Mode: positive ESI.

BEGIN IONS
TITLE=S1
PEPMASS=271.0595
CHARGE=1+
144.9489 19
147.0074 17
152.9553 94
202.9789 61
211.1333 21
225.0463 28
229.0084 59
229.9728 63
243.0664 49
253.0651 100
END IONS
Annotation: Ion formula probably C15H11O5+. A better scan would help confirm this. Some main peaks are unassigned, so the spectrum may be mixed. It comes off at 328 s. Collision energy 35.

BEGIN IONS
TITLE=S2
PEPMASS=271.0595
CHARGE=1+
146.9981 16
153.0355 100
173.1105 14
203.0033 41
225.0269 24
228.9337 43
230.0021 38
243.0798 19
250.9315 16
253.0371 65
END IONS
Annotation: Ion formula probably C15H11O5+. A better scan would help confirm this. Some main peaks are unassigned, so the spectrum may be mixed. It comes off at 331 s. Collision energy 35.

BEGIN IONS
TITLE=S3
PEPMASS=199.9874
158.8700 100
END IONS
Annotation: Reads as inorganic or metal-containing ion. A better scan would help confirm this. It comes off at 332 s. Collision energy 35.

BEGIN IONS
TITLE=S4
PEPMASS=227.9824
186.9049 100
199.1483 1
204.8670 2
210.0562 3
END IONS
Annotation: Reads as inorganic or metal-containing ion. It comes off at 333 s. Collision energy 35.

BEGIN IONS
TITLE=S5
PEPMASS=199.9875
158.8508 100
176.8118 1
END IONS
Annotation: Reads as inorganic or metal-containing ion. A better scan would help confirm this. It comes off at 334 s. Collision energy 35.

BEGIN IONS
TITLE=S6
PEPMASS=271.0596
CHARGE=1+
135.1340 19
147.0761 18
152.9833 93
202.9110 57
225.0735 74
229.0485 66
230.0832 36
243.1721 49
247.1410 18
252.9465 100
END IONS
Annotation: Ion formula probably C15H11O5+. A better scan would help confirm this. Some main peaks are unassigned, so the spectrum may be mixed. It comes off at 335 s. Collision energy 35.

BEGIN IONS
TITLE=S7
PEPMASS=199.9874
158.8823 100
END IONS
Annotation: Reads as inorganic or metal-containing ion. A better scan would help confirm this. It comes off at 337 s. Collision energy 35.

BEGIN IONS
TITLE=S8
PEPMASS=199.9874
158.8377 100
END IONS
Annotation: Reads as inorganic or metal-containing ion. A better scan would help confirm this. It comes off at 339 s. Collision energy 35.

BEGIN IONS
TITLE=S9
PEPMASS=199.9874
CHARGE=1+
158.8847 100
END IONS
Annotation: Reads as inorganic or metal-containing ion. A better scan would help confirm this. The spectrum may be mixed. It comes off at 341 s. Collision energy 35.

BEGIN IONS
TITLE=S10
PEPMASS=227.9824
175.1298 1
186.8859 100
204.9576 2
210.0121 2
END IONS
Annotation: Reads as inorganic or metal-containing ion. It comes off at 343 s. Collision energy 35.

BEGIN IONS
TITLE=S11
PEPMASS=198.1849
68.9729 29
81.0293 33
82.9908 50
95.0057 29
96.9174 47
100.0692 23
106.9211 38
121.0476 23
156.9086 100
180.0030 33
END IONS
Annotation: Ion formula probably C12H24NO+. Some main peaks are unassigned, so the spectrum may be mixed. The spectrum may be mixed. It comes off at 344 s. Collision energy 35.

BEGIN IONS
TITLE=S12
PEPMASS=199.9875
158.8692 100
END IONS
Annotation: Reads as inorganic or metal-containing ion. A better scan would help confirm this. It comes off at 345 s. Collision energy 35.

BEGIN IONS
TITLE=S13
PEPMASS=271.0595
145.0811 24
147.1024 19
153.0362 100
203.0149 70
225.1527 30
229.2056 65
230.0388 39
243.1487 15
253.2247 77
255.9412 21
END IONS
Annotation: Formula: undetermined. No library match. It comes off at 346 s. Collision energy 35.

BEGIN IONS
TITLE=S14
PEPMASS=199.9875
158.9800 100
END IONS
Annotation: Reads as inorganic or metal-containing ion. A better scan would help confirm this. The spectrum may be mixed. It comes off at 348 s. Collision energy 35.

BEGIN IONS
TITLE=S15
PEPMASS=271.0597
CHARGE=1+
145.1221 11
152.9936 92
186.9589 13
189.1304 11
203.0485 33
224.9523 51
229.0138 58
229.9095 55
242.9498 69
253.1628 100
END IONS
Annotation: Ion formula probably C15H11O5+. Some main peaks are unassigned, so the spectrum may be mixed. It comes off at 349 s. Collision energy 35.

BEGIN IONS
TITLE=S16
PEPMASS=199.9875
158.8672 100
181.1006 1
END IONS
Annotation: Reads as inorganic or metal-containing ion. A better scan would help confirm this. It comes off at 350 s. Collision energy 35.

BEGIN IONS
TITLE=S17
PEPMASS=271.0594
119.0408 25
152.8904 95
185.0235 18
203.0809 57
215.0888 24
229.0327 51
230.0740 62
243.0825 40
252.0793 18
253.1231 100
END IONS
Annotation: Ion formula probably C15H11O5+. A better scan would help confirm this. Some main peaks are unassigned, so the spectrum may be mixed. It comes off at 350 s. Collision energy 35.

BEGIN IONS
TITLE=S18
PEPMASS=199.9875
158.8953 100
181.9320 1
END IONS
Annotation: Reads as inorganic or metal-containing ion. A better scan would help confirm this. It comes off at 352 s. Collision energy 35.

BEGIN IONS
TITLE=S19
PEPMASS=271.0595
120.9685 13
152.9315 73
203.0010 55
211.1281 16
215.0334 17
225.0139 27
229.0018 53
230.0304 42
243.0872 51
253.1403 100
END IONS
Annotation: Ion formula probably C15H11O5+. A better scan would help confirm this. Some main peaks are unassigned, so the spectrum may be mixed. It comes off at 353 s. Collision energy 35.

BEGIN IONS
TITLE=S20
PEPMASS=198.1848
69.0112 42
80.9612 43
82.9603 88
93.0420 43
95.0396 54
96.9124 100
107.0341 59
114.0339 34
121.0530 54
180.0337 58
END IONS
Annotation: Ion formula probably C12H24NO+. A better scan would help confirm this. Some main peaks are unassigned, so the spectrum may be mixed. It comes off at 353 s. Collision energy 35.

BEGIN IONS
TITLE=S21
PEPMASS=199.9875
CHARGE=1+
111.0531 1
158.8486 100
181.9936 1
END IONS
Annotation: Reads as inorganic or metal-containing ion. A better scan would help confirm this. It comes off at 354 s. Collision energy 35.

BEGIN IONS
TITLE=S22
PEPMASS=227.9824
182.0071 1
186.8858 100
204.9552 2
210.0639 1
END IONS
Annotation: Reads as inorganic or metal-containing ion. It comes off at 354 s. Collision energy 35.

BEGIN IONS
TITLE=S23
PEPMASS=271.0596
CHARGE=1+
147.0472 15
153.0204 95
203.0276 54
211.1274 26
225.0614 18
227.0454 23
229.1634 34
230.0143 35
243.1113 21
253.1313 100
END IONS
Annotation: Ion formula probably C15H11O5+. A better scan would help confirm this. Some main peaks are unassigned, so the spectrum may be mixed. It comes off at 355 s. Collision energy 35.

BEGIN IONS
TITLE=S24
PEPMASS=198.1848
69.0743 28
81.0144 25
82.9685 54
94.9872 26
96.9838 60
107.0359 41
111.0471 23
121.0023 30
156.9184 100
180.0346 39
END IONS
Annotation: Ion formula probably C12H24NO+. A better scan would help confirm this. Some main peaks are unassigned, so the spectrum may be mixed. It comes off at 355 s. Collision energy 35.

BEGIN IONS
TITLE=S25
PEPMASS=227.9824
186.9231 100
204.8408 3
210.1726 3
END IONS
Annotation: Reads as inorganic or metal-containing ion. A better scan would help confirm this. It comes off at 357 s. Collision energy 35.

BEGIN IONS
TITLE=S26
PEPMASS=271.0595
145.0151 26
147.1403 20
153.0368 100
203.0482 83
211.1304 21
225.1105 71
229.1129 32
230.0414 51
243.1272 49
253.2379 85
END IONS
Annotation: Ion formula probably C15H11O5+. A better scan would help confirm this. Some main peaks are unassigned, so the spectrum may be mixed. It comes off at 357 s. Collision energy 35.

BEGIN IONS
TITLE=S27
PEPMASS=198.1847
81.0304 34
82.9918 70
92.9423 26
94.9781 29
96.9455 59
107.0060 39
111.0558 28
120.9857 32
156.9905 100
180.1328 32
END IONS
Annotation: Ion formula probably C12H24NO+. A better scan would help confirm this. Some main peaks are unassigned, so the spectrum may be mixed. It comes off at 357 s. Collision energy 35.

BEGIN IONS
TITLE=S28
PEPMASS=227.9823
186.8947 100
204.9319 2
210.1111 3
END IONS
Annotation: Reads as inorganic or metal-containing ion. A better scan would help confirm this. It comes off at 359 s. Collision energy 35.

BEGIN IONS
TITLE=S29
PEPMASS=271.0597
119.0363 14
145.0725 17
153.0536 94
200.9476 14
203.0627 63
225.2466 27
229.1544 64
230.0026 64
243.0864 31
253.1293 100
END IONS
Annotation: Ion formula probably C15H11O5+. A better scan would help confirm this. Some main peaks are unassigned, so the spectrum may be mixed. It comes off at 359 s. Collision energy 35.

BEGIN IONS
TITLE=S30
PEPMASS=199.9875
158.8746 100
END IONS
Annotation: Reads as inorganic or metal-containing ion. A better scan would help confirm this. It comes off at 361 s. Collision energy 35.

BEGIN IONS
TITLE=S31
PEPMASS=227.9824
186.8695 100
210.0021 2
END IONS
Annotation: Reads as inorganic or metal-containing ion. A better scan would help confirm this. It comes off at 361 s. Collision energy 35.

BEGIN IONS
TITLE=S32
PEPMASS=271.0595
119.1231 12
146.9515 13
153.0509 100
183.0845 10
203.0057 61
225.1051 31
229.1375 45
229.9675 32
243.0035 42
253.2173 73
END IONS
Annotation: Ion formula probably C15H11O5+. A better scan would help confirm this. Some main peaks are unassigned, so the spectrum may be mixed. It comes off at 361 s. Collision energy 35.

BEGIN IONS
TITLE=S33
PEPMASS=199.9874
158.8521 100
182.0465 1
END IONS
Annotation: Reads as inorganic or metal-containing ion. A better scan would help confirm this. It comes off at 363 s. Collision energy 35.

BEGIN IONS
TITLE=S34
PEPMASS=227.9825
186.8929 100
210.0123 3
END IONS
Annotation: Reads as inorganic or metal-containing ion. A better scan would help confirm this. It comes off at 363 s. Collision energy 35.

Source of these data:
Listed for the study as a whole: Petroselinum crispum, blank sample
Instrument: LTQ-FT (Thermo Fisher Scientific)
Sample metadata: organism: Petroselinum crispum; tissue: shoot; treatment: cultivation shelf grown, 34S labeled
Data set: LC-MS analysis of parsley
Accession: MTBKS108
